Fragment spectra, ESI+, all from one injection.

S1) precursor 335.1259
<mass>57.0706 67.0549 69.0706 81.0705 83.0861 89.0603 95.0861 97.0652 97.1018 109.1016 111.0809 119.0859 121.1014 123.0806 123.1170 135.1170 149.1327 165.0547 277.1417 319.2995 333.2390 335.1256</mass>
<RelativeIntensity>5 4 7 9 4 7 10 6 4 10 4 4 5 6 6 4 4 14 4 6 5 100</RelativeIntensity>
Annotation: Likely Benzyl butyl phthalate, CCCCOC(=O)c1ccccc1C(=O)OCc1ccccc1 or a close isomer (C19H20O4, [M+Na]+). Likely class: Benzene and substituted derivatives. Another ion of the same compound would help confirm this. Confidence 0.83. RT = 633 s.
Assigned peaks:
  335.1256 = precursor
  165.0547 = C9H9O3+
  149.1327 = C11H17+
  135.1170 = C10H15+
  123.1170 = C9H15+
  123.0806 = C8H11O+
  121.1014 = C9H13+
  119.0859 = C9H11+
  111.0809 = C7H11O+
  109.1016 = C8H13+
  97.1018 = C7H13+
  97.0652 = C6H9O+
  95.0861 = C7H11+
  83.0861 = C6H11+
  81.0705 = C6H9+
  69.0706 = C5H9+
  67.0549 = C5H7+
  57.0706 = C4H9+

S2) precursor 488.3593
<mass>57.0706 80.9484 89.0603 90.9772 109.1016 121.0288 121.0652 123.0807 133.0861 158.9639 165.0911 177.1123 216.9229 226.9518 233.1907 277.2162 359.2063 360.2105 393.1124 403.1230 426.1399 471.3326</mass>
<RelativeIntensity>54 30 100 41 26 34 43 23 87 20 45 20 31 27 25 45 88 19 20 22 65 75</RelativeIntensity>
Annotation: Ion formula probably C26H50NO7+. Confidence 0.84. RT = 633 s.
Assigned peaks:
  471.3326 = C26H47O7+
  233.1907 = C16H25O+
  165.0911 = C10H13O2+
  123.0807 = C8H11O+
  121.0652 = C8H9O+
  121.0288 = C7H5O2+
  109.1016 = C8H13+
  57.0706 = C4H9+

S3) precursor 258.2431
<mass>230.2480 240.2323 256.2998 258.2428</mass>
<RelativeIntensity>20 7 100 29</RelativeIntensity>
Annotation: Ion formula probably C15H32NO2+. Some main peaks are unassigned, so the spectrum may be mixed. RT = 634 s

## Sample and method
Mass spectrometer: Q Exactive HF-X
Study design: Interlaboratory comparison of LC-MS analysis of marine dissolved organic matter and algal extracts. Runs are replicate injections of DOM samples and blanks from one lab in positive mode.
Run type: blank
Method: positive mode, MS2, Q Exactive HF-X
Project: DOM Interlab-LCMS 2021 - lab 18
Tags: DOM, Interlab LCMS
MassIVE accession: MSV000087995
